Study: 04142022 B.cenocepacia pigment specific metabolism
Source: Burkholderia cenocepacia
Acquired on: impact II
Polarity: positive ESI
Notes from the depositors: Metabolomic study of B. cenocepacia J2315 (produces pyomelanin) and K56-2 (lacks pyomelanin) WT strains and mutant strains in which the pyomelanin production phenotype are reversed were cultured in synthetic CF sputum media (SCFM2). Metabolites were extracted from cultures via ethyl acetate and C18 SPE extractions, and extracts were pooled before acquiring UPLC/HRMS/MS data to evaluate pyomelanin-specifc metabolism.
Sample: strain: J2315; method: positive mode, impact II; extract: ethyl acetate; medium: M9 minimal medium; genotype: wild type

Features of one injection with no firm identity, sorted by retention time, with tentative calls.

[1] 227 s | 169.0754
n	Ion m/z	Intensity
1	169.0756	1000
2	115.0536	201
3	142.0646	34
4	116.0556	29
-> Tentatively Norharman, c1ccc2c(c1)[nH]c1cnccc12 or a related isomer (C11H8N2, [M+H]+). Class: Indoles and derivatives.
Structure candidates for C11H8N2 [M+H]+, most likely first: Norharman, c1ccc2c(c1)[nH]c1cnccc12 0.33; 5-Carboline, c1ccc2c(c1)[nH]c1ccncc12 0.04; none of these 0.63
Annotated peaks: 169.0756 C11H9N2+ (precursor); 142.0646 C10H8N+ (HCN lost); 115.0536 C9H7+ (C2H2N2 lost)

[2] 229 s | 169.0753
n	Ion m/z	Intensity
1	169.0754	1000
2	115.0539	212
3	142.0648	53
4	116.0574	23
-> Likely formula C11H8N2 ([M+H]+, ion C11H9N2+).
Structure candidates for C11H8N2 [M+H]+, most likely first: Norharman, c1ccc2c(c1)[nH]c1cnccc12 0.13; 5-Carboline, c1ccc2c(c1)[nH]c1ccncc12 0.03; none of these 0.84
Annotated peaks: 169.0754 C11H9N2+ (precursor); 142.0648 C10H8N+ (HCN lost); 115.0539 C9H7+ (C2H2N2 lost)

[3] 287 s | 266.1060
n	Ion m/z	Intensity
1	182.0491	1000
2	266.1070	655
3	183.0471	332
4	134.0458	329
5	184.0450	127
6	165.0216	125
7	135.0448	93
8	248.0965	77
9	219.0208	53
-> [M+H]+ of C11H15N5OS, probably CSc1nc(NCC=C(C)CO)c2[nH]cnc2n1. Class: Imidazopyrimidines.
Structure candidates for C11H15N5OS [M+H]+, most likely first: CSc1nc(NCC=C(C)CO)c2[nH]cnc2n1 0.73; none of these 0.27
Annotated peaks: 266.1070 C11H16N5OS+ (precursor); 248.0965 C11H14N5S+ (H2O lost); 182.0491 C6H8N5S+ (C5H8O lost); 165.0216 C6H5N4S+; 134.0458 C5H4N5+

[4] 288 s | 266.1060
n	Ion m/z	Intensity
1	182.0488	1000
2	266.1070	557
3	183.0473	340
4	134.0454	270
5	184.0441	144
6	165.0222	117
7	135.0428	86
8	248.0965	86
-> [M+H]+ of C11H15N5OS, probably CSc1nc(NCC=C(C)CO)c2[nH]cnc2n1. Class: Imidazopyrimidines.
Structure candidates for C11H15N5OS [M+H]+, most likely first: CSc1nc(NCC=C(C)CO)c2[nH]cnc2n1 0.72; none of these 0.28
Annotated peaks: 266.1070 C11H16N5OS+ (precursor); 248.0965 C11H14N5S+ (H2O lost); 182.0488 C6H8N5S+ (C5H8O lost); 165.0222 C6H5N4S+; 134.0454 C5H4N5+

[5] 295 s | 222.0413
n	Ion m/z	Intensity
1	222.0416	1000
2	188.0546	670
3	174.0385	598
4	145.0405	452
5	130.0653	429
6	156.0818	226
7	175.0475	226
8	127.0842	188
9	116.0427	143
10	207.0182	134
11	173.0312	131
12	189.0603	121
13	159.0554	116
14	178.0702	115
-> Neutral losses: CH4S to 174.0385. Fragments with one fitting formula: 130.0653 C9H8N+. No formula scored well. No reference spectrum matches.

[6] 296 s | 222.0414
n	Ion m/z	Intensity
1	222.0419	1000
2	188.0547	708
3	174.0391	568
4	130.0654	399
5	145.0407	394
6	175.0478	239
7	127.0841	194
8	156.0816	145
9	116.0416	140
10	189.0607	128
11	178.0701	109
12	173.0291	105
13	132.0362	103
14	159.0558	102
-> Fragments with one fitting formula: 130.0654 C9H8N+. No formula scored well. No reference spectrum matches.

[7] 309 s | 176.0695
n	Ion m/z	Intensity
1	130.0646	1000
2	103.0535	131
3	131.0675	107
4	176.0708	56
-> [M+H]+ of C10H9NO2, probably Indole-3-acetic acid, O=C(O)Cc1c[nH]c2ccccc12. Class: Indoles and derivatives.
Structure candidates for C10H9NO2 [M+H]+, most likely first: Indole-3-acetic acid, O=C(O)Cc1c[nH]c2ccccc12 0.71; none of these 0.29
Annotated peaks: 176.0708 C10H10NO2+ (precursor); 130.0646 C9H8N+ indolylmethyl (quinolinium); 103.0535 C8H7+ (C2H3NO2 lost)

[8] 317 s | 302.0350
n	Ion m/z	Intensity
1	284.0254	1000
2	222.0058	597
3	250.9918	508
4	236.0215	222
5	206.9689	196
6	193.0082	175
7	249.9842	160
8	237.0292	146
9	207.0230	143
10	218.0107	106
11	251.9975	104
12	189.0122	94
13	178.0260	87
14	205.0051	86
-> Ranked ion formulas (unconfirmed): C11H13ClN3O3S+ 0.13. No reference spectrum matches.

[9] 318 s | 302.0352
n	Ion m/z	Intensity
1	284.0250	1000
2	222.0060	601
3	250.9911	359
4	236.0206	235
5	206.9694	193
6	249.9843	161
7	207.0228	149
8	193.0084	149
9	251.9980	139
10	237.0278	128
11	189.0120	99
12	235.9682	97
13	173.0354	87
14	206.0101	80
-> Neutral losses: H2O to 284.0250. Ranked ion formulas (unconfirmed): C11H13ClN3O3S+ 0.49. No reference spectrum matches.

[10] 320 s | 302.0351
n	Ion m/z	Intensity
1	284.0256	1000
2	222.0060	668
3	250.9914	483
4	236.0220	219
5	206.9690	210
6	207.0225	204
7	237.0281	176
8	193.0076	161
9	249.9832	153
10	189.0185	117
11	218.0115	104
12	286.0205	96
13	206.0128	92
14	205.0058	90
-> Ranked ion formulas (unconfirmed): C11H13ClN3O3S+ 0.47. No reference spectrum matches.

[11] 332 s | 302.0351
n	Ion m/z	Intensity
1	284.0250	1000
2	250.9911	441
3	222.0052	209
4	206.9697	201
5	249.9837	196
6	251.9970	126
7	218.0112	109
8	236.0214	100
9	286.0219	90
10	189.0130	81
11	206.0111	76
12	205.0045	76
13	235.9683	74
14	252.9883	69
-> Neutral losses: H2O to 284.0250. Ranked ion formulas (unconfirmed): C11H13ClN3O3S+ 0.47. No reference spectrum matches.

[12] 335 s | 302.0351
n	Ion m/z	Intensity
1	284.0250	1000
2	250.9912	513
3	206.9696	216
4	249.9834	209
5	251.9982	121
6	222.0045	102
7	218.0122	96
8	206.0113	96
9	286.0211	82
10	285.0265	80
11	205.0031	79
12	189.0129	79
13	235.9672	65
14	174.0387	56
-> Neutral losses: H2O to 284.0250. Ranked ion formulas (unconfirmed): C11H13ClN3O3S+ 0.13. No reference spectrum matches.

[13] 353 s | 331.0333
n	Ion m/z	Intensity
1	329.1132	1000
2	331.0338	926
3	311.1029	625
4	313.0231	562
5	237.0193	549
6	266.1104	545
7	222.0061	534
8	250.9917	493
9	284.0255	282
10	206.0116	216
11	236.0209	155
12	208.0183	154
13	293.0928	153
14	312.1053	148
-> Neutral losses: H2O to 313.0231. No formula scored well. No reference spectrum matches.

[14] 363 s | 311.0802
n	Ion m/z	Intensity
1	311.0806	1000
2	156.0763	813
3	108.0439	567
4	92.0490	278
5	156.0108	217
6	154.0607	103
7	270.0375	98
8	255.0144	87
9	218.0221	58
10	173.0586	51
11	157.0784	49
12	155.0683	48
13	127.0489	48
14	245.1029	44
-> [M+H]+ of C12H14N4O4S, probably Sulfadimethoxine, COc1cc(NS(=O)(=O)c2ccc(N)cc2)nc(OC)n1. Class: Benzene and substituted derivatives.
Structure candidates for C12H14N4O4S [M+H]+, most likely first: Sulfadimethoxine, COc1cc(NS(=O)(=O)c2ccc(N)cc2)nc(OC)n1 0.77; sulphamoprine, COc1cc(OC)nc(NS(=O)(=O)c2ccc(N)cc2)n1 0.09; Sulfadoxine, COc1ncnc(NS(=O)(=O)c2ccc(N)cc2)c1OC 0.05; none of these 0.09
Annotated peaks: 311.0806 C12H15N4O4S+ (precursor); 245.1029 C12H13N4O2+ (H2O2S lost); 218.0221 C6H8N3O4S+ (C6H7N lost); 156.0763 C6H10N3O2+; 156.0108 C6H6NO2S+; 154.0607 C6H8N3O2+; 127.0489 C5H7N2O2+; 108.0439 C6H6NO+; 92.0490 C6H6N+

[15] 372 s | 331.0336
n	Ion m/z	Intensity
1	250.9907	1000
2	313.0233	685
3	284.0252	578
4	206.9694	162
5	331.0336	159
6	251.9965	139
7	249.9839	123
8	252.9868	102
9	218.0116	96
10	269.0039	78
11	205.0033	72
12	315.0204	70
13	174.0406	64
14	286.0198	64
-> Neutral losses: H2O to 313.0233, C6H6 to 252.9868. No formula scored well. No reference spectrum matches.

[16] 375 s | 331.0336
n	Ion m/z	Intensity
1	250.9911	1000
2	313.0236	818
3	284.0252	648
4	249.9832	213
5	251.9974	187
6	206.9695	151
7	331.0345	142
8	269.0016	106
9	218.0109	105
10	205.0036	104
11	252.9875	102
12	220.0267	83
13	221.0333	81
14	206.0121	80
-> Neutral losses: H2O to 313.0236, C6H6 to 252.9875. No formula scored well. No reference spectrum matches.

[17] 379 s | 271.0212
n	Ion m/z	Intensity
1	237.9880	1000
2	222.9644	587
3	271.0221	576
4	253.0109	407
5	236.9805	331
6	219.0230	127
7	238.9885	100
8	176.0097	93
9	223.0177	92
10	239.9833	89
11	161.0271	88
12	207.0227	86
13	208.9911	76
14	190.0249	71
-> Neutral losses: H2O to 253.0109. No formula scored well. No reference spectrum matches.

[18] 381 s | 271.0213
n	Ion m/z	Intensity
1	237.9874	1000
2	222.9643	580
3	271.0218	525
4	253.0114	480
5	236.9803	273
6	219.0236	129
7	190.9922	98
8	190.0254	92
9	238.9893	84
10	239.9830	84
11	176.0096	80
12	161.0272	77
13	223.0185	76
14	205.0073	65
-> Neutral losses: H2O to 253.0114. No formula scored well. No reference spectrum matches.

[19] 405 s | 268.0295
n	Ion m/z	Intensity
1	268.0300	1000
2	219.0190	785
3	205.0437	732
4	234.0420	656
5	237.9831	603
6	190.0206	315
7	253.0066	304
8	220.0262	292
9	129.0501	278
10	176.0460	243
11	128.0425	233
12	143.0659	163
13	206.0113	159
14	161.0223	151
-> Neutral losses: H2S to 234.0420, CH4S to 220.0262. No formula scored well. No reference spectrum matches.

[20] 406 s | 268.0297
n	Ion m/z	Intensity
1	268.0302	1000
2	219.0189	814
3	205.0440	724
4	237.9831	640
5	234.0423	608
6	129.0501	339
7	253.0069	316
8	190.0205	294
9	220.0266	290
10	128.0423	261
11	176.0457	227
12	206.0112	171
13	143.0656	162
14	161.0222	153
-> Neutral losses: H2S to 234.0423, CH4S to 220.0266. No formula scored well. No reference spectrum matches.

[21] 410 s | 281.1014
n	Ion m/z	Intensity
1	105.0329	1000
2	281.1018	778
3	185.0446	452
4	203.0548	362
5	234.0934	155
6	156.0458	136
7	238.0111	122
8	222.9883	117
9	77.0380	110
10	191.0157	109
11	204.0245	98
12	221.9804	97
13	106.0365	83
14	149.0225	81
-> Neutral losses: C6H6 to 203.0548. Ranked ion formulas (unconfirmed): C14H17O6+ 0.62. Top candidate: [M+H]+ of C14H16O6. Assuming C14H17O6+: peaks explained: 203.0548 C8H11O6+, 185.0446 C8H9O5+, 149.0225 C8H5O3+, 105.0329 C7H5O+, 77.0380 C6H5+. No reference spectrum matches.

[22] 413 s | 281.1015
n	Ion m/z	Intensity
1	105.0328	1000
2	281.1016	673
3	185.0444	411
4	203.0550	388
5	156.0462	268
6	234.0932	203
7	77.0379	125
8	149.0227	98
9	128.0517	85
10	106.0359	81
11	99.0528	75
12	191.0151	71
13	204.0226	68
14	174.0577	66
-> Neutral losses: C6H6 to 203.0550. Ranked ion formulas (unconfirmed): C14H17O6+ 0.87. Top candidate: [M+H]+ of C14H16O6. Assuming C14H17O6+: assigned ions: 203.0550 C8H11O6+, 185.0444 C8H9O5+, 149.0227 C8H5O3+, 105.0328 C7H5O+, 77.0379 C6H5+. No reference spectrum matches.

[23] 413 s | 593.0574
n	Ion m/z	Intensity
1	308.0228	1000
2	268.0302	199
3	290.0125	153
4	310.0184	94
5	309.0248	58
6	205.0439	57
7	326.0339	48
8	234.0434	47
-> Ranked ion formulas (unconfirmed): C16H21N2O22+ 0.09. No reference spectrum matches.

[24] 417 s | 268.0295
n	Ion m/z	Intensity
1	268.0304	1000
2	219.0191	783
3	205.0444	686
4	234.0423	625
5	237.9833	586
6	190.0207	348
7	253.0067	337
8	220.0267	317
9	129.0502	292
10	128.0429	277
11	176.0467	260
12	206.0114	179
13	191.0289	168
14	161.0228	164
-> Neutral losses: H2S to 234.0423, CH4S to 220.0267. No formula scored well. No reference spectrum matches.

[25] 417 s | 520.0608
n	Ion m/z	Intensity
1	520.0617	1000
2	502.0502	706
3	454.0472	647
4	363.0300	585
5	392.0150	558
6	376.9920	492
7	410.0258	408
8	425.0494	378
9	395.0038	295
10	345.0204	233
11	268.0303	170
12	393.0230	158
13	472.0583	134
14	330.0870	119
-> Neutral losses: H2O to 502.0502, CH4S to 472.0583. Ranked ion formulas (unconfirmed): C20H20NNaO12P+ 0.31. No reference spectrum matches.

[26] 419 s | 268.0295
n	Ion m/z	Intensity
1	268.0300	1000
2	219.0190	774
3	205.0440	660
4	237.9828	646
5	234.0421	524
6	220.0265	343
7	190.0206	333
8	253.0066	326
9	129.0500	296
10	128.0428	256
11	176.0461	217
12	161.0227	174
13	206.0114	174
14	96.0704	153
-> Neutral losses: H2S to 234.0421, CH4S to 220.0265. No formula scored well. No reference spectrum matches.

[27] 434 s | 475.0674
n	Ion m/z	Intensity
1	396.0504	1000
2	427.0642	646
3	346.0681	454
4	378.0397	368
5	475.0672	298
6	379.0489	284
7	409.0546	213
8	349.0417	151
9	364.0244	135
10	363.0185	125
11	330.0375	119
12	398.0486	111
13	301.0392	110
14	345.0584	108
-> Likely metal adduct ion.

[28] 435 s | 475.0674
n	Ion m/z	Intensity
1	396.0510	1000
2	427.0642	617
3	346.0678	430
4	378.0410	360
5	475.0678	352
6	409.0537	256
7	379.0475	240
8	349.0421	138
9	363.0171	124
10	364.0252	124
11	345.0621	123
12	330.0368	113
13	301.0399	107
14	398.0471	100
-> Likely metal adduct ion.

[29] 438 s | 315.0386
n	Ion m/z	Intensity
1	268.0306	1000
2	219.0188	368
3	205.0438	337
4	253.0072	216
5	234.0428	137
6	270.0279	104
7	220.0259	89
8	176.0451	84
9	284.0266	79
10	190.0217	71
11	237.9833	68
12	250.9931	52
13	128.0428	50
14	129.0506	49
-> Ranked ion formulas (unconfirmed): C16H6F3N2O2+ 0.65. Top candidate: [M+H]+ of C16H5F3N2O2. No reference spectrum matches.
